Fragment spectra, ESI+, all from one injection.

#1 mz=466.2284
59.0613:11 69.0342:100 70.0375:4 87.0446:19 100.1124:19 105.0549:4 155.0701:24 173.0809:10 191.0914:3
Fragments: 155.0701 C8H11O3+, 87.0446 C4H7O2+, 69.0342 C4H5O+. [M+NH4]+ of C20H32O11; best candidate, uncertain: CC(O)CC(=O)OC(C)CC(=O)OC(C)CC(=O)OC(C)CC(=O)OC(C)CC(=O)O. Likely class: Carboxylic acids and derivatives. Retention 495 s.
Candidates for C20H32O11 [M+NH4]+, with the chance of each: CC(O)CC(=O)OC(C)CC(=O)OC(C)CC(=O)OC(C)CC(=O)OC(C)CC(=O)O 0.65 | something else 0.35

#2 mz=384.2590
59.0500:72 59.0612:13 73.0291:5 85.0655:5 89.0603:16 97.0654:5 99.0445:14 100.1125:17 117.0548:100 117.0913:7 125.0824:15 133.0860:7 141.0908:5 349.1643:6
Main product ions: 133.0860 C6H13O3+, 117.0548 C5H9O3+, 100.1125 C6H14N+, 99.0445 C5H7O2+, 89.0603 C4H9O2+, 59.0500 C3H7O+. Best ion formula, uncertain: C17H38NO8+. Retention 393 s.
Candidates, with the chance of each: COCCOCCOCCOCCOCCOCCOCCOCCN as [M+H]+ 0.09 | CCCCOCCOCCOCCOCCOCCOCC(=O)OC as [M+NH4]+ 0.08 | something else 0.83

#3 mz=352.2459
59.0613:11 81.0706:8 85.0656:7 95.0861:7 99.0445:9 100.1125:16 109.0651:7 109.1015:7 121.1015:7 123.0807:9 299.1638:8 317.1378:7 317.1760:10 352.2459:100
Small ions: 123.0807 C8H11O+, 121.1015 C9H13+, 109.1015 C8H13+, 109.0651 C7H9O+, 100.1125 C6H14N+, 99.0445 C5H7O2+. Retention 432 s.

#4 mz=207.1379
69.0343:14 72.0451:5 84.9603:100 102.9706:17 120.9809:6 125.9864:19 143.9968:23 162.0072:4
Best ion formula, uncertain: C13H19O2+. The call may need more than this one scan. Much of the strong signal is not assigned to this ion. Retention 509 s.

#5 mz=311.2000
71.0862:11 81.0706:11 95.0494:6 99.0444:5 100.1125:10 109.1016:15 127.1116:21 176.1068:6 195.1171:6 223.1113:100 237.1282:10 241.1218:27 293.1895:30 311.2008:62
Losses from the precursor: H2O to 293.1895. [M+H]+ of C21H26O2, probably Cannabinol, CCCCCc1cc(O)c2c(c1)OC(C)(C)c1ccc(C)cc1-2. Retention 541 s.
Candidates for C21H26O2 [M+H]+, with the chance of each: Cannabinol, CCCCCc1cc(O)c2c(c1)OC(C)(C)c1ccc(C)cc1-2 0.77 | 2,4,6-trimethyl-3-pentyl-6H-benzo[c]chromen-1-ol, CCCCCc1c(C)c(O)c2c(c1C)OC(C)c1ccccc1-2 0.05 | Cannabinodiol, C=C(C)c1ccc(C)cc1-c1c(O)cc(CCCCC)cc1O 0.04 | something else 0.14

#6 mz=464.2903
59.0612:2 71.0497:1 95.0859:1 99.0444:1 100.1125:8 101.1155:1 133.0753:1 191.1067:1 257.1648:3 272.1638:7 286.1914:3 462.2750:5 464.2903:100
Main product ions: 272.1638 C17H22NO2+, 257.1648 C16H21N2O+, 100.1125 C6H14N+. [M+H]+ of C28H37N3O3, probably Bilastine, CCOCCn1c(C2CCN(CCc3ccc(C(C)(C)C(=O)O)cc3)CC2)nc2ccccc21. Likely class: Benzimidazoles. Retention 386 s.
Candidates for C28H37N3O3 [M+H]+, with the chance of each: Bilastine, CCOCCn1c(C2CCN(CCc3ccc(C(C)(C)C(=O)O)cc3)CC2)nc2ccccc21 0.89 | CCOCCn1c(C2CCN(CCc3cccc(C(C)(C)C(=O)O)c3)CC2)nc2ccccc21 0.05 | something else 0.06

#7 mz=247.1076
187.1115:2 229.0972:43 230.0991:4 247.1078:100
Losses from the precursor: H2O to 229.0972. Tentative formulas, best first: C13H15N2O3+, score 0.90. If right, neutral C13H14N2O3, [M+H]+. Retention 360 s.

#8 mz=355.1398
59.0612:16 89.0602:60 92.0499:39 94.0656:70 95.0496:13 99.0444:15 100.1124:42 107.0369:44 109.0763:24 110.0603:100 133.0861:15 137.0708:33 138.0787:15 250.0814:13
Main product ions: 110.0603 C6H8NO+, 94.0656 C6H8N+. Ion C18H19N4O4+, likely [M+H]+ of C18H18N4O4; structure open. Retention 353 s.

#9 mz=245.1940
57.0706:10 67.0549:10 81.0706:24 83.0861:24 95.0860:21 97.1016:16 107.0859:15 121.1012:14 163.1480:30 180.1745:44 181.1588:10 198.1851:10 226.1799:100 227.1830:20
Ion C13H26NO3+, likely [M+H]+ of C13H25NO3; structure open. What was isolated is the M+1 isotope of that ion. Retention 500 s.

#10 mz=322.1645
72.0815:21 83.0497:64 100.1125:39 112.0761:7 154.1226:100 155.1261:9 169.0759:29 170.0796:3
Small ions: 154.1226 C9H16NO+, 112.0761 C6H10NO+, 100.1125 C6H14N+. Retention 313 s.

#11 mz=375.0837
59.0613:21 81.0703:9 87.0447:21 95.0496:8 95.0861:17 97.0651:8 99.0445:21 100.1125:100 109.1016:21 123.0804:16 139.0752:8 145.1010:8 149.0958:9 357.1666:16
Small ions: 149.0958 C10H13O+, 123.0804 C8H11O+, 109.1016 C8H13+, 100.1125 C6H14N+, 99.0445 C5H7O2+, 97.0651 C6H9O+, 95.0496 C6H7O+, 81.0703 C6H9+. Retention 475 s.

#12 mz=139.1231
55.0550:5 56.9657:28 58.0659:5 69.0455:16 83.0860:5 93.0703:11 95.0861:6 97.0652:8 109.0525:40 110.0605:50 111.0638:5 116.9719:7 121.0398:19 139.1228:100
Best ion formula, uncertain: C8H15N2+. The call may need more than this one scan. Retention 447 s.

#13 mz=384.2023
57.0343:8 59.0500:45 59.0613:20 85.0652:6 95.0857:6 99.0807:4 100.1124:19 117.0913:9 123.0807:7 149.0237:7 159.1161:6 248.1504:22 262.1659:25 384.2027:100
Small ions: 123.0807 C8H11O+, 117.0913 C6H13O2+, 100.1124 C6H14N+, 99.0807 C6H11O+, 95.0857 C7H11+, 85.0652 C5H9O+. Retention 443 s.

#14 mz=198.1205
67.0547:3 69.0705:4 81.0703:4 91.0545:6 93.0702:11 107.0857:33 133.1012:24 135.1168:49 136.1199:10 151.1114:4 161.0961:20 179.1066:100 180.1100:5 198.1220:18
[M+H]+ of C11H16O3, probably Loliolide, CC1(C)CC(O)CC2(C)OC(=O)C=C12. Likely class: Benzofurans. What was isolated is the M+1 isotope of that ion. Retention 305 s.

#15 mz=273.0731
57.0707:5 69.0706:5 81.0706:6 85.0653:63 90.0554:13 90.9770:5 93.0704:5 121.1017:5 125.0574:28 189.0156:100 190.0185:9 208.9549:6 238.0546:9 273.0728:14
Small ions: 93.0704 C7H9+, 90.0554 C3H8NO2+. Retention 373 s.

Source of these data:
Organism listed for the study: Water
Study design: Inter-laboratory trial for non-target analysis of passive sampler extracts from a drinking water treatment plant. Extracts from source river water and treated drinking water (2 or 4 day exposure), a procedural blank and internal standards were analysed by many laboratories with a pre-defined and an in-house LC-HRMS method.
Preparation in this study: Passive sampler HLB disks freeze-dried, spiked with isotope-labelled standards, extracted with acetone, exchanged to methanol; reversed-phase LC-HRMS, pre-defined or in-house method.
Material: river water passive sampler extract
Method: in-house method, reversed-phase LC-HRMS
Tags: Network
